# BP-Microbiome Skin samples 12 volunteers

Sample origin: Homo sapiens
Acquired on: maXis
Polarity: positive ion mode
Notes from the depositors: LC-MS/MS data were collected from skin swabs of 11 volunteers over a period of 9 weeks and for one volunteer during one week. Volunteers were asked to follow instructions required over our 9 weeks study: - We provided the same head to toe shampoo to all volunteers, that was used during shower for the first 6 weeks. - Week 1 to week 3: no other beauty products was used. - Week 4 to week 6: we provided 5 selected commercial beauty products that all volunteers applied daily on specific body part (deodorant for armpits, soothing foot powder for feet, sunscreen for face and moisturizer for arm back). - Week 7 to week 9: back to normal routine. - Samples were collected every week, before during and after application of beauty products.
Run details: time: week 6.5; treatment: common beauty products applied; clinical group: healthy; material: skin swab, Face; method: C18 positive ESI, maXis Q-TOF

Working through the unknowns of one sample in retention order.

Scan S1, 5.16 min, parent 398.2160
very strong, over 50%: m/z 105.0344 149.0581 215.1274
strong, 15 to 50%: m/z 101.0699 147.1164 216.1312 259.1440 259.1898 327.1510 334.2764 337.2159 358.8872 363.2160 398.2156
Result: Small ions: 101.0699 C4H9N2O+.

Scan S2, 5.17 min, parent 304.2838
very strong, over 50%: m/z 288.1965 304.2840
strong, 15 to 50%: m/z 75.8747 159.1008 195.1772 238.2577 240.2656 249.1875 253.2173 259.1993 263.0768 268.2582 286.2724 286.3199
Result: Tentative composition C17H38NO3+. A better scan would help confirm this. Some main peaks are unassigned, so the spectrum may be mixed.

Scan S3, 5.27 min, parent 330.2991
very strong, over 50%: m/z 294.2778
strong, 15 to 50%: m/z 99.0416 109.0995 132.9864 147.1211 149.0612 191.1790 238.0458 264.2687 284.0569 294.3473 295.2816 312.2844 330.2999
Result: Tentative composition C19H40NO3+. Some main peaks are unassigned, so the spectrum may be mixed.

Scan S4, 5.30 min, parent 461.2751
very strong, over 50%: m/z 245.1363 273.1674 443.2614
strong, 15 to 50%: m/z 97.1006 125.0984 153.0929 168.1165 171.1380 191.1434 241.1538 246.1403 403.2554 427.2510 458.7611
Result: Losses from the precursor: H2O to 443.2614. Small ions: 97.1006 C7H13+.

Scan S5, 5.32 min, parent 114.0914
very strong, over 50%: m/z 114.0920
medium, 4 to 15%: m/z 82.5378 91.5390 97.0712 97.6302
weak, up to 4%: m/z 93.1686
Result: Tentative composition C6H12NO+. A better scan would help confirm this.

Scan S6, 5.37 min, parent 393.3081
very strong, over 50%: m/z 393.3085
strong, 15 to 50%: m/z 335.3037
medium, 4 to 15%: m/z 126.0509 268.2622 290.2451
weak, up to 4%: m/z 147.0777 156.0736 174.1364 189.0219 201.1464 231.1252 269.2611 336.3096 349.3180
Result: Tentative composition C21H42N2NaO3+. Another ion of the same compound would help confirm this.
Annotated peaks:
126.0509 C4H9NNaO2+
268.2622 C17H34NO+
349.3180 C20H42N2NaO+ (CO2 lost)
393.3085 C21H42N2NaO3+ precursor

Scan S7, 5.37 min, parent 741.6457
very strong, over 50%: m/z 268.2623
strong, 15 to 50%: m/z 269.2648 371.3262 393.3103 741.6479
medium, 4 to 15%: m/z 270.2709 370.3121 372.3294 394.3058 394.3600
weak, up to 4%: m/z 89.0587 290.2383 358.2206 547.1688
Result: Tentative composition C42H85N4O6+.
Annotated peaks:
268.2623 C17H34NO+
370.3121 C25H40NO+
371.3262 C21H43N2O3+
394.3058 C22H40N3O3+
741.6479 C42H85N4O6+ precursor
Candidates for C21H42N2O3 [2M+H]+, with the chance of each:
Myristamidopropyl betaine, CCCCCCCCCCCCCC(=O)NCCC[N+](C)(C)CC(=O)[O-], p=0.30
none of these, p=0.70

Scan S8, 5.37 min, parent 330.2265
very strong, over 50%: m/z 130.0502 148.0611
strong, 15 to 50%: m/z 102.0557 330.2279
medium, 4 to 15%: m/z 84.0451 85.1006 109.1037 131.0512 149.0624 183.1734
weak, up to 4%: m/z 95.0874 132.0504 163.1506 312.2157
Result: Likely glutamate dodecanoic acid, CCCCCCCCCCCC(=O)NC(CCC(=O)O)C(=O)O or a close isomer (C17H31NO5, [M+H]+).
Annotated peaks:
84.0451 C4H6NO+
85.1006 C6H13+
102.0557 C4H8NO2+
130.0502 C5H8NO3+
148.0611 C5H10NO4+
183.1734 C12H23O+
330.2279 C17H32NO5+ precursor
Candidates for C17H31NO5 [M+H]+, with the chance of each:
glutamate dodecanoic acid, CCCCCCCCCCCC(=O)NC(CCC(=O)O)C(=O)O, p=0.87
none of these, p=0.13

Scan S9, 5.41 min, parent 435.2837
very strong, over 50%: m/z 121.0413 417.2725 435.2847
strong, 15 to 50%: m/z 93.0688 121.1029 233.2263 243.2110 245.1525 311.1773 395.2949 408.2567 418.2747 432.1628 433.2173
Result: Tentative composition C24H39N2O5+. A better scan would help confirm this. Some main peaks are unassigned, so the spectrum may be mixed.

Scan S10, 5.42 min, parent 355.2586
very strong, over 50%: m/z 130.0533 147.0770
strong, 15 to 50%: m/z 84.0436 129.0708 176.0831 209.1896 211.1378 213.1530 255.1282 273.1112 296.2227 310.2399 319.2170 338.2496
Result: Likely the lipid FA 14:1 amide of glutamine (C19H34N2O4, [M+H]+). A better scan would help confirm this.
Annotated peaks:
84.0436 C4H6NO+
129.0708 C10H9+
147.0770 C5H11N2O3+
209.1896 C14H25O+
296.2227 C17H30NO3+ (C2H5NO lost)
310.2399 C18H32NO3+ (CH3NO lost)

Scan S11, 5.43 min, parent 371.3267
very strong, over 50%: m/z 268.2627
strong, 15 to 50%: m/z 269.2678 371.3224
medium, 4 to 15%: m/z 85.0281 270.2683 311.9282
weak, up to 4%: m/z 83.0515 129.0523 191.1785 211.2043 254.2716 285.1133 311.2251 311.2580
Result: Tentative composition C21H43N2O3+.
Annotated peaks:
85.0281 C4H5O2+
268.2627 C17H34NO+
371.3224 C21H43N2O3+ precursor

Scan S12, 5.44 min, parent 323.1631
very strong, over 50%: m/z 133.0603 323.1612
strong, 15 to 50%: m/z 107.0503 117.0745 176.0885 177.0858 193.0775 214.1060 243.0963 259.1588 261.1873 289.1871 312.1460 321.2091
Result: Tentative composition C21H23O3+. A better scan would help confirm this. Some main peaks are unassigned, so the spectrum may be mixed.

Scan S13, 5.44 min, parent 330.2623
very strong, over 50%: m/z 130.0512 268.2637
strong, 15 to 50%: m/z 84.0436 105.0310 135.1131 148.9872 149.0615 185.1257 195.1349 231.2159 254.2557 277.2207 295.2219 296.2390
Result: Tentative composition C18H36NO4+. Some main peaks are unassigned, so the spectrum may be mixed.

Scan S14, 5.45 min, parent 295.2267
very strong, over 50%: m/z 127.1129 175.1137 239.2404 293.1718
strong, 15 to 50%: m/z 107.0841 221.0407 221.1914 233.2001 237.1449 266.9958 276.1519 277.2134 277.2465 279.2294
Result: Tentative composition C18H31O3+. A better scan would help confirm this. Some main peaks are unassigned, so the spectrum may be mixed.

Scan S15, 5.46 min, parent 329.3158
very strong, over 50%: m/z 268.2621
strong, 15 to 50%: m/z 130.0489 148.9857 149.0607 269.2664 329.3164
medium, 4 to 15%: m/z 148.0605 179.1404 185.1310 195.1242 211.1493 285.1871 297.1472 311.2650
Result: Tentative composition C19H41N2O2+. A better scan would help confirm this. Some main peaks are unassigned, so the spectrum may be mixed.

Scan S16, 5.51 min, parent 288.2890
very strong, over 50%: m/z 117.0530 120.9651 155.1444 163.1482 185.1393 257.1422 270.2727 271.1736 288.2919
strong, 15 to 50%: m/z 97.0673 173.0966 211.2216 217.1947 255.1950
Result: Composition C17H38NO2+; not identified further. A better scan would help confirm this. Some main peaks are unassigned, so the spectrum may be mixed.

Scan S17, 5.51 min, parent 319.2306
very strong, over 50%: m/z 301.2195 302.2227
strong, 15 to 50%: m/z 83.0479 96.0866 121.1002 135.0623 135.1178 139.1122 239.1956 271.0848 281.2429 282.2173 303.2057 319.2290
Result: Losses from the precursor: H2O to 301.2195. Small ions: 135.1178 C10H15+.

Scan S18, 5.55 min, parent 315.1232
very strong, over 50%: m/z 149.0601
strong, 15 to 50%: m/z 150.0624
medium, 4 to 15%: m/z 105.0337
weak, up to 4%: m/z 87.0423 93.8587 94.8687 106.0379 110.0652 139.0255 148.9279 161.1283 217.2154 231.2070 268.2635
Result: [M+H]+ of C18H18O5, probably Diethylene glycol dibenzoate, O=C(OCCOCCOC(=O)c1ccccc1)c1ccccc1. A better scan would help confirm this.
Annotated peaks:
105.0337 C7H5O+ benzoyl
149.0601 C9H9O2+
Candidates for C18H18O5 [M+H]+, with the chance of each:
Diethylene glycol dibenzoate, O=C(OCCOCCOC(=O)c1ccccc1)c1ccccc1, p=0.87
none of these, p=0.13

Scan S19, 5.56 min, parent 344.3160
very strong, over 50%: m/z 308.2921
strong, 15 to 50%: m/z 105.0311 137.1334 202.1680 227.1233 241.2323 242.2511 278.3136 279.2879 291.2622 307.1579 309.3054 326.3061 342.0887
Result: Composition C20H42NO3+; not identified further. Some main peaks are unassigned, so the spectrum may be mixed.

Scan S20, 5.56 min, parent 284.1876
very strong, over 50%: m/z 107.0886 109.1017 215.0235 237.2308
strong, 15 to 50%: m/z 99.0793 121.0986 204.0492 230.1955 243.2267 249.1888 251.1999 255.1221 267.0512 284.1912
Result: Tentative composition C15H26NO4+. This spectrum alone may not be enough to confirm it. Some main peaks are unassigned, so the spectrum may be mixed.

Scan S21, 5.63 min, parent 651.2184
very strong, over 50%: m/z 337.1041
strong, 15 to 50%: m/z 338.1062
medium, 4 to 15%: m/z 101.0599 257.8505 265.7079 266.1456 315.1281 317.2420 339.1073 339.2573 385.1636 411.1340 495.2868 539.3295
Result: Tentative composition C36H36NaO10+. A better scan would help confirm this.
Annotated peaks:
101.0599 C5H9O2+
315.1281 C11H23O10+
411.1340 C28H20NaO2+

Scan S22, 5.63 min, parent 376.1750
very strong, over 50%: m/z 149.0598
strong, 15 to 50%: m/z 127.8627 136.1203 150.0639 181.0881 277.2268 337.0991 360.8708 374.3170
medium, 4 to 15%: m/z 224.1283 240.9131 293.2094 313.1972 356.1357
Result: Tentative composition C20H26NO6+. Some main peaks are unassigned, so the spectrum may be mixed.

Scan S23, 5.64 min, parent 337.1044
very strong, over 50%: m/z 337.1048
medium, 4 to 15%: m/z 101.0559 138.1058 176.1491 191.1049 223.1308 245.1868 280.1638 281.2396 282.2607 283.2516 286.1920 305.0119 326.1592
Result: Composition C18H18NaO5+; not identified further. Another ion of the same compound would help confirm this.

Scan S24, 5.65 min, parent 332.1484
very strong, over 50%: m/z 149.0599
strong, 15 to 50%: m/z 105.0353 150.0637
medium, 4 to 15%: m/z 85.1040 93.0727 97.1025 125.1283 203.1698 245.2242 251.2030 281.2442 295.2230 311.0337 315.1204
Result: Tentative composition C18H22NO5+.
Annotated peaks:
97.1025 C7H13+
149.0599 C9H9O2+
315.1204 C18H19O5+ (NH3 lost)

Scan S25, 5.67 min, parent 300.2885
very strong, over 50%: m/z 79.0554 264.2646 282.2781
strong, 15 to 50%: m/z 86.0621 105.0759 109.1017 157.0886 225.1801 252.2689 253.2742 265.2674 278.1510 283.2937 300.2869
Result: Tentative composition C18H38NO2+.

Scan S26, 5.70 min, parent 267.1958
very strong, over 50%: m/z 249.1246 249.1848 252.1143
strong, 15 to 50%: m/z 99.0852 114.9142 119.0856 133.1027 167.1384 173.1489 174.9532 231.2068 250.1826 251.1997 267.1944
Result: Tentative composition C16H27O3+. A better scan would help confirm this. Some main peaks are unassigned, so the spectrum may be mixed.

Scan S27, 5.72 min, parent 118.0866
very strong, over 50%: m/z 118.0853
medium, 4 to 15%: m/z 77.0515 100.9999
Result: Tentative composition C5H12NO2+. A better scan would help confirm this.

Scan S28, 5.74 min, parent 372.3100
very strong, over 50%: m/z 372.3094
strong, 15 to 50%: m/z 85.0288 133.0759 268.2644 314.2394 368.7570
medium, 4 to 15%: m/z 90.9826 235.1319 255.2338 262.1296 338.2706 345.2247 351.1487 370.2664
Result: Tentative composition C21H42NO4+. A better scan would help confirm this. Some main peaks are unassigned, so the spectrum may be mixed.

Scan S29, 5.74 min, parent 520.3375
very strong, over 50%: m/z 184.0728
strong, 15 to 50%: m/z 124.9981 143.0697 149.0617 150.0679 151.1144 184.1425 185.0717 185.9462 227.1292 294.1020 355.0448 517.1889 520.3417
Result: Tentative composition C26H51NO7P+. A better scan would help confirm this. Some main peaks are unassigned, so the spectrum may be mixed.
